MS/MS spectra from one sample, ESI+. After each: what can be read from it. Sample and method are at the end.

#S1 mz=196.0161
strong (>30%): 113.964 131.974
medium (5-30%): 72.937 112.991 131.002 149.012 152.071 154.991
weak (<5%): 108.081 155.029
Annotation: Reads as iron adduct ion (FeC6H10N3O+). Observed at 3.7 min.

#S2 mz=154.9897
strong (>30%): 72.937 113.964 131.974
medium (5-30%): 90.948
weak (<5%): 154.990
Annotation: Reads as inorganic or metal-containing ion. Observed at 3.7 min.

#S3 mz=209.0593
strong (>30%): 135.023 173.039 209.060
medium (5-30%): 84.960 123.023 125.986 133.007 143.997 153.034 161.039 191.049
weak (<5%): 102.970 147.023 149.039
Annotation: Precursor loses H2O to 191.049, 2 H2O to 173.039. Tentative formulas, best first: C14H9O2+, score 0.88. Observed at 3.7 min.

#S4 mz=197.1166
strong (>30%): 113.964 131.974 135.117 [C10H15+ (loss of CH2O3)] 179.070 179.107 [C11H15O2+ (loss of H2O)] 197.117 [precursor]
medium (5-30%): 72.937 93.070 [C7H9+ (loss of C4H8O3)] 107.085 [C8H11+ (loss of C3H6O3)] 114.966 115.964 132.958 132.975 133.035 133.101 [C10H13+ (loss of CH2O2 + H2O)] 137.060 [C8H9O2+ (loss of C3H8O)] 151.075 [C9H11O2+ (loss of C2H6O)] 151.112 [C10H15O+ (loss of CH2O2)] 155.974 156.050 161.096 [C11H13O+ (loss of 2 H2O)]
weak (<5%): 119.085 [C9H11+ (loss of C2H6O3)] 121.065 [C8H9O+ (loss of C3H8O2)] 154.990 155.029
Annotation: [M+H]+ of C11H16O3; best candidate, uncertain: Loliolide, CC1(C)CC(O)CC2(C)OC(=O)C=C12. Likely class: Benzofurans. Observed at 3.7 min.
Structure candidates for C11H16O3 [M+H]+, most likely first: 0.70 Loliolide, CC1(C)CC(O)CC2(C)OC(=O)C=C12; 0.04 8-hydroxy-5,5-dimethyl-4-oxatricyclo[5.2.1.02,6]decan-3-one, CC1(C)OC(=O)C2C3CC(O)C(C3)C21; 0.26 other

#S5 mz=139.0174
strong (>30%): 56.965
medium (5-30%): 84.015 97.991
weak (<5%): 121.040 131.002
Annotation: Reads as calcium adduct ion (CaC4H7N2O+). Observed at 3.7 min.

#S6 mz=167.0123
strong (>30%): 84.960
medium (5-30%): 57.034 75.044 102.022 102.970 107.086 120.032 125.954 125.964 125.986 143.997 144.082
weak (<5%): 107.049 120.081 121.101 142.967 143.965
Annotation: Reads as calcium adduct ion (CaC5H7N2O2+). Observed at 3.7 min.

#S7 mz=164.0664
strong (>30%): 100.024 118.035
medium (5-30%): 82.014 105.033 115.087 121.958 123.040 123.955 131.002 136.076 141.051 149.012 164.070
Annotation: Not annotated. Observed at 3.7 min.

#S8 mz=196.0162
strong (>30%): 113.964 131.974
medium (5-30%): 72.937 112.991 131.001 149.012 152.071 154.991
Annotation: Reads as iron adduct ion (FeC6H10N3O+). Observed at 3.8 min.

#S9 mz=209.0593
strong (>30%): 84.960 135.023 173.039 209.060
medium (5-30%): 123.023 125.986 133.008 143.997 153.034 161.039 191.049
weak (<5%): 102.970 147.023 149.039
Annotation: Precursor loses H2O to 191.049, 2 H2O to 173.039. Observed at 3.8 min.

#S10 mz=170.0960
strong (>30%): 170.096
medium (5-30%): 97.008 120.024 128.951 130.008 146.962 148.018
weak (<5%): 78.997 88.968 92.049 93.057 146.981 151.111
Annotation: Ion formula probably C12H12N+. Observed at 3.8 min.

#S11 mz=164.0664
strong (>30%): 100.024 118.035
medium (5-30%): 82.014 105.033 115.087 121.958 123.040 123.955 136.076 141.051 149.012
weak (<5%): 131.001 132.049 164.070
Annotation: No annotation. Observed at 3.8 min.

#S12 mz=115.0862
strong (>30%): 115.087 [precursor]
medium (5-30%): 58.065 [C3H8N+ (loss of C2H3NO)] 87.092 [C4H11N2+ (loss of CO)]
weak (<5%): 56.050 [C3H6N+ (loss of C2H5NO)]
Annotation: [M+H]+ of C5H10N2O; best candidate, uncertain: 1,3-Dimethyl-2-imidazolidinone, CN1CCN(C)C1=O. Observed at 3.9 min.
Structure candidates for C5H10N2O [M+H]+, most likely first: 0.68 1,3-Dimethyl-2-imidazolidinone, CN1CCN(C)C1=O; 0.07 1-methylpiperazin-2-one, CN1CCNCC1=O; 0.25 other

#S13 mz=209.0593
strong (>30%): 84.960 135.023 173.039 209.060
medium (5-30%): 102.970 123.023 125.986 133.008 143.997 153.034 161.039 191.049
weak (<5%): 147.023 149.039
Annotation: Precursor loses H2O to 191.049, 2 H2O to 173.039. Observed at 3.9 min.

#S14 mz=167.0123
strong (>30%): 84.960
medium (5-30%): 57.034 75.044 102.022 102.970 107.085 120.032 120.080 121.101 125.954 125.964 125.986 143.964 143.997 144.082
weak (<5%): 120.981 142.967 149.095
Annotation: Reads as calcium adduct ion (CaC5H7N2O2+). Observed at 3.9 min.

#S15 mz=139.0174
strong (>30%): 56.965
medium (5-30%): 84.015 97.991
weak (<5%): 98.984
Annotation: Reads as calcium adduct ion (CaC4H7N2O+). Observed at 3.9 min.

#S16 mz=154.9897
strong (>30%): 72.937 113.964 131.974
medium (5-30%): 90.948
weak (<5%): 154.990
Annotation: Reads as inorganic or metal-containing ion. Observed at 3.9 min.

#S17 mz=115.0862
strong (>30%): 115.087 [precursor]
medium (5-30%): 58.065 [C3H8N+ (loss of C2H3NO)] 87.092 [C4H11N2+ (loss of CO)]
weak (<5%): 56.050 [C3H6N+ (loss of C2H5NO)]
Annotation: [M+H]+ of C5H10N2O; best candidate, uncertain: 1,3-Dimethyl-2-imidazolidinone, CN1CCN(C)C1=O. Observed at 3.9 min.
Structure candidates for C5H10N2O [M+H]+, most likely first: 0.68 1,3-Dimethyl-2-imidazolidinone, CN1CCN(C)C1=O; 0.07 1-methylpiperazin-2-one, CN1CCNCC1=O; 0.25 other

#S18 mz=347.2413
strong (>30%): 109.101 [C8H13+] 123.117 [C9H15+] 264.232 275.200 [C18H27O2+ (loss of H8O4)] 282.242
medium (5-30%): 67.054 [C5H7+] 81.070 [C6H9+] 83.086 [C6H11+] 93.070 [C7H9+] 95.085 [C7H11+] 107.086 [C8H11+] 121.101 [C9H13+] 123.081 [C8H11O+] 131.085 [C10H11+] 133.101 [C10H13+] 137.096 [C9H13O+] 145.101 [C11H13+] 147.117 [C11H15+] 149.096 [C10H13O+ (loss of C8H22O5)] 151.112 [C10H15O+ (loss of C8H20O5)] 153.091 [C9H13O2+ (loss of C9H22O4)] 173.132 [C13H17+ (loss of C5H18O6)] 187.133 [C10H19O3+ (loss of C8H16O3)] 195.138 239.179 247.205 [C17H27O+ (loss of CH8O5)] 257.190 [C18H25O+ (loss of H10O5)] 293.211 [C18H29O3+ (loss of 3 H2O)]
Annotation: A weak lead: FA 18:1;O4, C18H34O6, [M+H]+. Observed at 3.9 min.

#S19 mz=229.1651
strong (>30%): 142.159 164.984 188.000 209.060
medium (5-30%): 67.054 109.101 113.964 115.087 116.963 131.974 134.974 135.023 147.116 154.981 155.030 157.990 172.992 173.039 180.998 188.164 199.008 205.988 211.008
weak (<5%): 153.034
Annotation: The ion is C10H21N4O2+. This scan alone may not settle the call. Much of the strong signal is not assigned to this ion. Observed at 4.0 min.

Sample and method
Species: Varecia variegata
MS platform: Q Exactive
Preparation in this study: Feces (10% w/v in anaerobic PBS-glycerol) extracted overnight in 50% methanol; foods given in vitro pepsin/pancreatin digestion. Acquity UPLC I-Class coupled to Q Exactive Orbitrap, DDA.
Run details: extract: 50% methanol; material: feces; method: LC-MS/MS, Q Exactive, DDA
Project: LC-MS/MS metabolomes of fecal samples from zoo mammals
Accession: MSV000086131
